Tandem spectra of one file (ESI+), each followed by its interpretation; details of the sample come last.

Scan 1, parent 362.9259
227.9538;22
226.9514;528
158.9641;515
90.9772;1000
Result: Likely inorganic or metal-containing ion. Confidence 0.80. Retention 43 s.

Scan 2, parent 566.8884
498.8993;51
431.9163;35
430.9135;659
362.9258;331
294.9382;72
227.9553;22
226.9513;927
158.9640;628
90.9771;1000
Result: Likely inorganic or metal-containing ion. Confidence 0.80. Retention 44 s.

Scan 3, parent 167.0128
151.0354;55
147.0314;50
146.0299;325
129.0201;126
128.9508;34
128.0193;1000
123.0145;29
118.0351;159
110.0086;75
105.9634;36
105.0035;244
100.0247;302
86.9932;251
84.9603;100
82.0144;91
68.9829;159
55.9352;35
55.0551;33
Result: Likely inorganic or metal-containing ion. A better scan would help confirm this. Confidence 0.78. Retention 42 s.

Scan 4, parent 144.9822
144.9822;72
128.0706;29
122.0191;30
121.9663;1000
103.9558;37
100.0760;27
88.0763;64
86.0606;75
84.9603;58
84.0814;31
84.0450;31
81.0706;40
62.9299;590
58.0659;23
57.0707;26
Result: Likely iron adduct ion: FeC3H7NO2+. A better scan would help confirm this. Confidence 0.95. Retention 53 s.

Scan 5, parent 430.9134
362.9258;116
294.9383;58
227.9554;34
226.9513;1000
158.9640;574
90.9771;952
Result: Likely inorganic or metal-containing ion. Confidence 0.80. Retention 43 s.

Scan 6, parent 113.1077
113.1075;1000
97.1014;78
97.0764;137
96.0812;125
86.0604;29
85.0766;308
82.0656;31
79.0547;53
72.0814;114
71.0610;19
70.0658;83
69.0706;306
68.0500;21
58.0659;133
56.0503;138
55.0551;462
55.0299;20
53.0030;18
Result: C6H13N2+; most likely C6H12N2 as [M+H]+. No structure assigned. Confidence 0.85. Retention 49 s.
Peaks: m/z 113.1075 C6H13N2+ precursor; m/z 97.0764 C5H9N2+ (CH4 lost); m/z 96.0812 C6H10N+ (NH3 lost); m/z 85.0766 C4H9N2+ (C2H4 lost); m/z 82.0656 C5H8N+ (CH5N lost); m/z 72.0814 C4H10N+ (C2H3N lost); m/z 71.0610 C3H7N2+ (C3H6 lost); m/z 70.0658 C4H8N+ (C2H5N lost); m/z 69.0706 C5H9+ (CH4N2 lost); m/z 68.0500 C4H6N+ (C2H7N lost); m/z 58.0659 C3H8N+ (C3H5N lost); m/z 56.0503 C3H6N+ (C3H7N lost); m/z 55.0551 C4H7+ (C2H6N2 lost); m/z 55.0299 C2H3N2+ (C4H10 lost)

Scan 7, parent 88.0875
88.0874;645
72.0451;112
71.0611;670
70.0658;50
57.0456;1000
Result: Ion formula probably C3H10N3+. Confidence 0.78. Retention 46 s.
Peaks: m/z 88.0874 C3H10N3+ precursor; m/z 71.0611 C3H7N2+ (NH3 lost); m/z 57.0456 C2H5N2+ (CH5N lost)

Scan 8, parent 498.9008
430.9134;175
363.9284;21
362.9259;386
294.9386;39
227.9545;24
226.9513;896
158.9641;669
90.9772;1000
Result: Likely inorganic or metal-containing ion. Confidence 0.80. Retention 44 s.

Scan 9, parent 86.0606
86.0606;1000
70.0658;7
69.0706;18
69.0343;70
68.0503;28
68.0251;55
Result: C4H8NO+; most likely C4H7NO as [M+H]+. No structure assigned. Confidence 0.75. Retention 52 s.
Peaks: m/z 86.0606 C4H8NO+ precursor; m/z 69.0343 C4H5O+ (NH3 lost); m/z 68.0503 C4H6N+ (H2O lost)
Ranked candidates for C4H7NO [M+H]+: cyclopropanecarboxamide, NC(=O)C1CC1 13%; 2-Pyrrolidinone, OC1=NCCC1 7%; 3-aminobut-3-enal, C=C(N)CC=O 6%; crotonoamide, CC=CC(N)=O 5%; 4-methyloxetan-2-imine, CC1CC(=N)O1 4%; not listed 65%

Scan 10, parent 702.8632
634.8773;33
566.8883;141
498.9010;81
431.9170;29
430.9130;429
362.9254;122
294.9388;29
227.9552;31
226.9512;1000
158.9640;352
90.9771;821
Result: Likely salt cluster ion: C10H10O20Na11+. Confidence 0.89. Retention 44 s.

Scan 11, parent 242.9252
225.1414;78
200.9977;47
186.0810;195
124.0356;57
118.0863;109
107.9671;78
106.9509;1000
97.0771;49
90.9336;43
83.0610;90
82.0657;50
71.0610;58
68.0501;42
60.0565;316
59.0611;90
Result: Likely salt cluster ion: C3H3O6Na3K+. A better scan would help confirm this. Confidence 0.95. Retention 46 s.

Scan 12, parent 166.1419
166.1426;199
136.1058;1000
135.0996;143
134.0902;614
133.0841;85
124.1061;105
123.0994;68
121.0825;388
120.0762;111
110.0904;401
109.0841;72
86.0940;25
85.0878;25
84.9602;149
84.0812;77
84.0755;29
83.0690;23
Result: Losses from the precursor: CH5N to 135.0996. Retention 48 s.

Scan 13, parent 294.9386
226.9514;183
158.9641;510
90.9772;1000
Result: Likely inorganic or metal-containing ion. Confidence 0.80. Retention 43 s.

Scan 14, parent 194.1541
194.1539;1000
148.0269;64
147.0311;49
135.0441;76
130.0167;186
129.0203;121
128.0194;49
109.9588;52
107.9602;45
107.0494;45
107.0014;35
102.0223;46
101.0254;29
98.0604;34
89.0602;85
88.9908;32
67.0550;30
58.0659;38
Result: Ion formula C12H20NO+; adduct and structure open. A better scan would help confirm this. Retention 41 s.

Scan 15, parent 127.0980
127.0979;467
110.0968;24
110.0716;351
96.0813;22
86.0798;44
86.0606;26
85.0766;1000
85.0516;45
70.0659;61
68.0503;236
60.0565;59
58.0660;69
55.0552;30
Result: C5H11N4+; most likely C5H10N4 as [M+H]+. No structure assigned. Confidence 0.85. Retention 46 s.
Peaks: m/z 127.0979 C5H11N4+ precursor; m/z 110.0716 C5H8N3+ (NH3 lost); m/z 85.0766 C4H9N2+ (CH2N2 lost); m/z 70.0659 C4H8N+ (CH3N3 lost); m/z 68.0503 C4H6N+ (CH5N3 lost); m/z 58.0660 C3H8N+ (C2H3N3 lost)
Ranked candidates for C5H10N4 [M+H]+: 2-(3-cyanopropyl)guanidine, N#CCCCN=C(N)N 49%; 5,6-dihydro-1H-pyridazine-2-carboximidamide, N=C(N)N1C=CCCN1 4%; not listed 47%

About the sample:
Source given for the study: Water
Material: drinking water passive sampler extract
Method: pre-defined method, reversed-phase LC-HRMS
